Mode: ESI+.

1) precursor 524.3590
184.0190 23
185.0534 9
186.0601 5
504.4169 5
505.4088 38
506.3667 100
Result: Tentative composition C26H53NO7P+. What was isolated is the M+2 isotope of that ion. Retention time: 7.9 min.

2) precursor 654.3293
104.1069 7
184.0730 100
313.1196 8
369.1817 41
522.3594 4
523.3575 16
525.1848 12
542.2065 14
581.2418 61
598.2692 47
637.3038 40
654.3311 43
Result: Tentative composition C33H54NO8P2+. Retention time: 7.9 min.
Fragment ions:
  184.0730 C5H15NO4P+
  313.1196 C15H22O5P+
  369.1817 C19H30O5P+
  542.2065 C25H38NO8P2+
  581.2418 C29H43O8P2+ loss of C4H11N
  598.2692 C29H46NO8P2+ loss of C4H8
  637.3038 C33H51O8P2+ loss of NH3
  654.3311 precursor

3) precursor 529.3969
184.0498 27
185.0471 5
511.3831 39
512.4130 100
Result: Tentative composition C32H53N2O4+. A better scan would help confirm this. Much of the strong signal is not assigned to this ion. Retention time: 7.9 min.

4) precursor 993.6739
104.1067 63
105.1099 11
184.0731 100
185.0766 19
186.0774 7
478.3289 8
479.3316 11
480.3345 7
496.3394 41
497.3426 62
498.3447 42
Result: Tentative composition C48H101N2O14P2+. What was isolated is the M+2 isotope of that ion. Retention time: 7.6 min.

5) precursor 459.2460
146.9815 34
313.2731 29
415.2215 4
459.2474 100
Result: [M+Na]+ of C21H41O7P; a weak lead is C=COP(=O)(O)OCC(O)COC(=O)CCCCCCCCCCCCCCC or something close to it. Likely class: Glycerophospholipids. Retention time: 7.6 min.
Structure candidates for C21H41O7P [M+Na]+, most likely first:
  C=COP(=O)(O)OCC(O)COC(=O)CCCCCCCCCCCCCCC: 0.25
  CCCCCCCCCCCCCCCC(=O)OCC(O)COP1(=O)OCCO1 (in silico): 0.10
  something else: 0.65
Fragment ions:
  146.9815 C2H5NaO4P+
  313.2731 C19H37O3+
  415.2215 C19H37NaO6P+ loss of C2H4O
  459.2474 precursor

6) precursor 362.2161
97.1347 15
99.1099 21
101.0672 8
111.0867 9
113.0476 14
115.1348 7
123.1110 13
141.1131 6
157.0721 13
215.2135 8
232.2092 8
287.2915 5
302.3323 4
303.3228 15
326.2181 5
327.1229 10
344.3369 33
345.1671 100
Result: Ion formula C17H32NO7+; adduct and structure open. A better scan would help confirm this. Retention time: 8.4 min.

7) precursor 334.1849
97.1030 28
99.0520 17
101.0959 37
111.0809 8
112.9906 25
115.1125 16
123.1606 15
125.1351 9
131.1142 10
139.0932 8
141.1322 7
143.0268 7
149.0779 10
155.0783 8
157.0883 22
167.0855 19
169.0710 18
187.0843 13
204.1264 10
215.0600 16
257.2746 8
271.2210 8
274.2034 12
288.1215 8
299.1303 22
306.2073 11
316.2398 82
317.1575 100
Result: Small ions: 101.0959 C6H13O+. No confident formula. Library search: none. Retention time: 8.4 min.

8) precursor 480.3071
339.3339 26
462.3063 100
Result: Ion formula C23H47NO7P+; adduct and structure open. A better scan would help confirm this. Much of the strong signal is not assigned to this ion. Retention time: 8.0 min.

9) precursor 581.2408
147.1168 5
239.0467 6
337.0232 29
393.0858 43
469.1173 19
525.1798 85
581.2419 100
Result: Neutral losses: C4H8 to 525.1798. Small ions: 147.1168 C11H15+. Formula candidates: C29H43O8P2+ (97% of fragment height). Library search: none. Retention time: 7.9 min.

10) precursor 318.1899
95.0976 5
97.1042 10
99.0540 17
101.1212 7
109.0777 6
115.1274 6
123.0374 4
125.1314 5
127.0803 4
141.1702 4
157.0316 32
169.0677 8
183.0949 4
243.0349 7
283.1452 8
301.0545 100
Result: Ion formula C15H28NO6+; adduct and structure open. A better scan would help confirm this. Much of the strong signal is not assigned to this ion. Retention time: 8.5 min.

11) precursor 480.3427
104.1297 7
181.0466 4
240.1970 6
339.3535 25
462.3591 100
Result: Tentative composition C24H51NO6P+. Retention time: 8.2 min.

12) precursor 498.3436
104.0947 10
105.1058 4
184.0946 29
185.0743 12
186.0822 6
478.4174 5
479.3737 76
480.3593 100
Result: Tentative composition C24H51NO7P+. What was isolated is the M+2 isotope of that ion. Retention time: 7.7 min.

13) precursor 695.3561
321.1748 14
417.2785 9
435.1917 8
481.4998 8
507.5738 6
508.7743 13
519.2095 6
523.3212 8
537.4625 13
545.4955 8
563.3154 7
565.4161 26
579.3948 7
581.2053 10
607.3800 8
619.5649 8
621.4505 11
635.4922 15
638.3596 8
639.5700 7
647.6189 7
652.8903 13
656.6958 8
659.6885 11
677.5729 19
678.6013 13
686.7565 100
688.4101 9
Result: Tentative composition C35H57N2O8P2+. Another ion of the same compound would help confirm this. Retention time: 7.9 min.

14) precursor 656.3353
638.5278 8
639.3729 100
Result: Tentative composition C33H54NO8P2+. What was isolated is the M+2 isotope of that ion. Retention time: 8.0 min.

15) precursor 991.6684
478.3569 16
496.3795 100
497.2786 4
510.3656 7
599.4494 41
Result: Ion formula C48H101N2O14P2+; adduct and structure open. A better scan would help confirm this. Retention time: 7.5 min.
Fragment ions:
  599.4494 C34H63O8+

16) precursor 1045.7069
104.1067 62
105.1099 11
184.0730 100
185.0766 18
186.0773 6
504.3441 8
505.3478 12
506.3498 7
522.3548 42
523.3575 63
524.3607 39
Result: Ion formula C52H105N2O14P2+; adduct and structure open. What was isolated is the M+2 isotope of that ion. Retention time: 7.8 min.

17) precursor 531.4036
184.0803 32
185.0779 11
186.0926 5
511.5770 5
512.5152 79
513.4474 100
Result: Tentative composition C33H55O5+. A better scan would help confirm this. Much of the strong signal is not assigned to this ion. Retention time: 7.8 min.

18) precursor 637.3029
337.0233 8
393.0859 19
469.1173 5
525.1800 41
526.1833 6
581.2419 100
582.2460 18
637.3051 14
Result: Tentative composition C33H51O8P2+. Retention time: 7.9 min.
Structure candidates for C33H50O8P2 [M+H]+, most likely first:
  CC(C)(C)c1ccc(OP2(=O)OCC3(CO2)COP(=O)(Oc2ccc(C(C)(C)C)cc2C(C)(C)C)OC3)c(C(C)(C)C)c1: 0.47
  something else: 0.53
Fragment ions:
  337.0233 C11H15O8P2+
  393.0859 C15H23O8P2+
  469.1173 C21H27O8P2+
  525.1800 C25H35O8P2+
  581.2419 C29H43O8P2+ loss of C4H8
  637.3051 precursor

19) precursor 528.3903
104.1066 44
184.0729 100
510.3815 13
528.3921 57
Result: Neutral losses: H2O to 510.3815. Small ions: 104.1066 C5H14NO+. Possible markers: 104.1066 (choline). Formula candidates: C28H55N3O4P+ (93% of fragment height). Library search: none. Retention time: 7.8 min.

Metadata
Organism: Homo sapiens
Mass spectrometer: LTQ Velos ETD
Study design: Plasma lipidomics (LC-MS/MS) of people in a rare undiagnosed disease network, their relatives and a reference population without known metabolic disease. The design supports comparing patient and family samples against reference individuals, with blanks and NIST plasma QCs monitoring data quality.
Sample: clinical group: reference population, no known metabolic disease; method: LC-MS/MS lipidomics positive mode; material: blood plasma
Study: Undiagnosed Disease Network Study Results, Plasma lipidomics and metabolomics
